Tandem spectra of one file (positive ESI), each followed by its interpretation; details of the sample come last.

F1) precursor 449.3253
strong (>30%): 213.1615 [C16H21+] 253.1932 395.2934 396.2978 413.2639 413.3014 [C27H41O3+ loss of 2 H2O] 414.3067
medium (5-30%): 145.0983 147.1143 [C11H15+] 157.0987 [C12H13+] 159.1147 [C12H15+] 185.1294 [C14H17+] 231.1714 [C16H23O+] 239.1773 [C18H23+] 255.2097 [C19H27+ loss of C8H18O5] 309.2552 355.2633 447.2724
Call: The ion is C27H45O5+. Likely class: Steroids and steroid derivatives. Confidence 0.99. RT 294 s.

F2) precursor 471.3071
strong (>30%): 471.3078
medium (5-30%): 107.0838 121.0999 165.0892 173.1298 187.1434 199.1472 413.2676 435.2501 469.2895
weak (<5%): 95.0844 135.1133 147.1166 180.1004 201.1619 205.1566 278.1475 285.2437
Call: By mass alone: 121.0999 C9H13+, 107.0838 C8H11+, 95.0844 C7H11+. RT 295 s.

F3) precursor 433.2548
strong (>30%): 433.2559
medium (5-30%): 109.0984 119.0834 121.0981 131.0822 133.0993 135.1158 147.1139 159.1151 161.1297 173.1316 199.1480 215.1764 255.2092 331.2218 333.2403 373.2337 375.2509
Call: By mass alone: 173.1316 C13H17+, 159.1151 C12H15+, 135.1158 C10H15+, 133.0993 C10H13+. RT 302 s.

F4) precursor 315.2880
strong (>30%): 81.0684 [C6H9+] 83.0838 [C6H11+] 93.0680 [C7H9+] 95.0838 [C7H11+] 97.0624 97.0997 [C7H13+] 107.0832 109.0995 [C8H13+] 111.1146 [C8H15+] 121.0989 [C9H13+ loss of C10H26O3] 135.1142 149.1305 [C11H17+ loss of C8H22O3] 247.2401 [C18H31+ loss of CH8O3]
medium (5-30%): 69.0682 [C5H9+] 79.0528 [C6H7+] 125.0938 [C8H13O+ loss of C11H26O2] 163.1457 [C12H19+ loss of C7H20O3] 265.2515 [C18H33O+ loss of CH6O2]
Call: Ion C19H39O3+, likely [M+H]+ of C19H38O3; structure open. Likely class: Fatty Acyls. Confidence 0.98. RT 405 s.

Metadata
Organism or sample type: Homo sapiens
Instrument: maXis
Study design: NIST research grade test materials of homogenized human fecal material from vegan and omnivore donors, in lyophilized and aqueous forms, were analysed by LC-MS in positive mode. Each sample was run in triplicate injections alongside blanks and pooled QC mixes.
This injection: method: positive polarity, maXis Q-TOF; material: homogenized human fecal material
Dataset: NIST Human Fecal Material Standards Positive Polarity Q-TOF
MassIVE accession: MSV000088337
